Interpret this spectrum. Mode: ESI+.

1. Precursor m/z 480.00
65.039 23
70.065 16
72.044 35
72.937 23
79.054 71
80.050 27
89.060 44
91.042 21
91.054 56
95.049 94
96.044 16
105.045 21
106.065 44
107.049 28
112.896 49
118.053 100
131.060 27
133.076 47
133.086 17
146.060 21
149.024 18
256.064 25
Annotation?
By mass alone: 133.086 C6H13O3+, 133.076 C8H9N2+, 131.060 C8H7N2+, 107.049 C7H7O+, 106.065 C7H8N+, 105.045 C6H5N2+, 96.044 C5H6NO+, 95.049 C6H7O+, 91.054 C7H7+, 89.060 C4H9O2+, 80.050 C5H6N+, 79.054 C6H7+, 72.044 C3H6NO+, 70.065 C4H8N+, 65.039 C5H5+. Commonly read as 133.086 (polyethylene glycol unit), 91.054 (benzyl or tropylium), 89.060 (polyethylene glycol unit), though other structures fit. No confident formula. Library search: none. Observed at 160 s.

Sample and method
Organism listed for the study: Water
Study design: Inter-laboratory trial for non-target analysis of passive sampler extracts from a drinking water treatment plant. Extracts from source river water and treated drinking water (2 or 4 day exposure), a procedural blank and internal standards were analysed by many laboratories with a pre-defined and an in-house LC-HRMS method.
Material: river water passive sampler extract
Method: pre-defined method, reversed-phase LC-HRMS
